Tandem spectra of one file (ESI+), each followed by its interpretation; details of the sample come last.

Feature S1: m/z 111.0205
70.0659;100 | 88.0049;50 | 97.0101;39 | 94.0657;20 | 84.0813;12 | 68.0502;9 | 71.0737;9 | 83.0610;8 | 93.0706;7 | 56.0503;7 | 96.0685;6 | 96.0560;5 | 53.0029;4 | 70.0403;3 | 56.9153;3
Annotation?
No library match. No formula scored well. Observed at 10.6 min.

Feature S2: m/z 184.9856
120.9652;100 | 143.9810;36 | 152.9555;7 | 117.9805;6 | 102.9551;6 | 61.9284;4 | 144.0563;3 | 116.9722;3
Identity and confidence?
Reads as inorganic or metal-containing ion. Confidence 0.80. Observed at 10.7 min.

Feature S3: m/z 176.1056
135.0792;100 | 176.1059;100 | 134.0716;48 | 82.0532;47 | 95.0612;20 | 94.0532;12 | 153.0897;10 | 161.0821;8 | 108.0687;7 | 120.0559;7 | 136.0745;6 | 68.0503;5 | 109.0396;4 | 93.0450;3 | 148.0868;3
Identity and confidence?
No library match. No formula scored well. Small ions: 134.0716 C7H8N3+, 120.0559 C6H6N3+. Observed at 10.9 min.

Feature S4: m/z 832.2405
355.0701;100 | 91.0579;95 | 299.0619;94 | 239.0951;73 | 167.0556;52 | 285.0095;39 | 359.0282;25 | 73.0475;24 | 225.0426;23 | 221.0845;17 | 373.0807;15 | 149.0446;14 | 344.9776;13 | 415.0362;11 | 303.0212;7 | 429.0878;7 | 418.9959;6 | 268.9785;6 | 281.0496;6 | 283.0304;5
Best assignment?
Reads as siloxane background ion. Confidence 0.95. Observed at 11.4 min.

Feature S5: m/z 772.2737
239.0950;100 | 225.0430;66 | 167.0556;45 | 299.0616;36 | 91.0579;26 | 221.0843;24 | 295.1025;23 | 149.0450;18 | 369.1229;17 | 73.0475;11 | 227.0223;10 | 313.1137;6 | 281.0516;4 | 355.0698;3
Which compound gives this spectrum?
Reads as siloxane background ion. Confidence 0.95. Observed at 11.5 min.

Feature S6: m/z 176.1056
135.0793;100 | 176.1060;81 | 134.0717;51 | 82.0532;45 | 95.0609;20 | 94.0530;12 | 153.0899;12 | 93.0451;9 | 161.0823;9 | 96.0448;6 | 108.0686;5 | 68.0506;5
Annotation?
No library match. No formula scored well. Small ions: 161.0823 C8H9N4+, 134.0717 C7H8N3+, 96.0448 C5H6NO+. Observed at 11.6 min.

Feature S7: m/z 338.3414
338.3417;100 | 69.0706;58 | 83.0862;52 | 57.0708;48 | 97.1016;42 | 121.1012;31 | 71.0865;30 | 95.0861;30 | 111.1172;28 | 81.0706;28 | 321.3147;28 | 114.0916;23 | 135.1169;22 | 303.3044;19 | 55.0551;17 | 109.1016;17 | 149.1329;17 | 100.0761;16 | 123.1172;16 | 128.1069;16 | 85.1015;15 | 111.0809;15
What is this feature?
A weak lead: FA 22:1 amide, C22H43NO, [M+H]+. Confidence 0.58. Observed at 11.8 min.
Annotated peaks: 338.3417 C22H44NO+ precursor; 149.1329 C11H17+ loss of C11H27NO; 135.1169 C10H15+; 128.1069 C7H14NO+; 123.1172 C9H15+; 121.1012 C9H13+; 114.0916 C6H12NO+; 111.1172 C8H15+; 111.0809 C7H11O+; 109.1016 C8H13+; 100.0761 C5H10NO+; 97.1016 C7H13+; 95.0861 C7H11+; 85.1015 C6H13+; 83.0862 C6H11+; 81.0706 C6H9+; 71.0865 C5H11+; 69.0706 C5H9+; 57.0708 C4H9+; 55.0551 C4H7+

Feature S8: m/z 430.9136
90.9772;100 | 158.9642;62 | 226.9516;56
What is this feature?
Likely salt cluster ion: C6H6O12Na7+. Confidence 0.84. Observed at 11.8 min.

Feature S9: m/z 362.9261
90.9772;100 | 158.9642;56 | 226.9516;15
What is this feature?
Likely salt cluster ion: C5H5O10Na6+. Confidence 0.94. Observed at 11.8 min.

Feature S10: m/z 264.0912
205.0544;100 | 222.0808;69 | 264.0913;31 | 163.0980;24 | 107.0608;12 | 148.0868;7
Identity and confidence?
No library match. No formula scored well. Losses from the precursor: C2H2O to 222.0808. Small ions: 163.0980 C8H11N4+, 107.0608 C6H7N2+. Observed at 11.8 min.

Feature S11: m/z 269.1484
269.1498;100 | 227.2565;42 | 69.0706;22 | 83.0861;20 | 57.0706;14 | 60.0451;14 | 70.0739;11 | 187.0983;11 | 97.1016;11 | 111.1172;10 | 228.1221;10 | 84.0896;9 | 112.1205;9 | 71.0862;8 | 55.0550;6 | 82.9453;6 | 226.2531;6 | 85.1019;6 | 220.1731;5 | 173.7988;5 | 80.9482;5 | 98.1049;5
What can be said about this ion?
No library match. No formula scored well. Small ions: 111.1172 C8H15+, 97.1016 C7H13+, 85.1019 C6H13+, 83.0861 C6H11+, 71.0862 C5H11+, 69.0706 C5H9+, 60.0451 C2H6NO+, 55.0550 C4H7+. Observed at 11.8 min.

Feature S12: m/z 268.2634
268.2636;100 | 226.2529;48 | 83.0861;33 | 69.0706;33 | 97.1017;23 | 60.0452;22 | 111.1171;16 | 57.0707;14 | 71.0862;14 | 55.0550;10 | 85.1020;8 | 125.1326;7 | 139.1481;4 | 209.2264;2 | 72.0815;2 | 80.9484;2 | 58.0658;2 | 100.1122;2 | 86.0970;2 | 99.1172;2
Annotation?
Best ion formula, uncertain: C17H34NO+. Confidence 0.88. Observed at 11.9 min.
Annotated peaks: 268.2636 C17H34NO+ precursor; 226.2529 C15H32N+ loss of C2H2O; 209.2264 C15H29+ loss of C2H5NO; 139.1481 C10H19+ loss of C7H15NO; 125.1326 C9H17+ loss of C8H17NO; 111.1171 C8H15+ loss of C9H19NO; 97.1017 C7H13+ loss of C10H21NO; 85.1020 C6H13+ loss of C11H21NO; 83.0861 C6H11+ loss of C11H23NO; 72.0815 C4H10N+ loss of C13H24O; 71.0862 C5H11+ loss of C12H23NO; 69.0706 C5H9+ loss of C12H25NO; 60.0452 C2H6NO+; 57.0707 C4H9+; 55.0550 C4H7+

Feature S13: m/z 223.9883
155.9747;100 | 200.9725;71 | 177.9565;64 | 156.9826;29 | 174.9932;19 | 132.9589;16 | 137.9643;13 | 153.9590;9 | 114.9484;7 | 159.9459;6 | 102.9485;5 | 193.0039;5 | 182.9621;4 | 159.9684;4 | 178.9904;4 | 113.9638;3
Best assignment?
Reads as inorganic or metal-containing ion. Confidence 0.80. Observed at 11.9 min.

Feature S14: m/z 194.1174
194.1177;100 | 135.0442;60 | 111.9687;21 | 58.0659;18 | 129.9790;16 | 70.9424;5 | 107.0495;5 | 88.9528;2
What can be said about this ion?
Composition C11H16NO2+; not identified further. This scan alone may not settle the call. Confidence 0.98. Observed at 11.9 min.
Candidates for C11H16NO2 [M]+, with the chance of each: (4-carboxyphenyl)methyl-trimethylazanium, C[N+](C)(C)Cc1ccc(C(=O)O)cc1 0.30; none of these 0.70
Annotated peaks: 194.1177 C11H16NO2+ precursor; 135.0442 C8H7O2+ loss of C3H9N; 107.0495 C7H7O+ loss of C4H9NO; 58.0659 C3H8N+ loss of C8H8O2

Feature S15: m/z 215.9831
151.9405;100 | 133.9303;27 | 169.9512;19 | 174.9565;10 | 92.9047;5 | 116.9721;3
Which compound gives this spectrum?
Reads as inorganic or metal-containing ion. Confidence 0.80. Observed at 11.9 min.

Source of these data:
Sample origin: Homo sapiens
Instrument: Q Exactive
Method: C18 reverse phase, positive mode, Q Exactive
Clinical group: Alzheimer's disease or chronic illness
Material: cerebrospinal fluid
Extract: methanol-water (4:1)
Data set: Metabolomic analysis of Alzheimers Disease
Tags: Alzheimer's, Plasma, CSF
Repository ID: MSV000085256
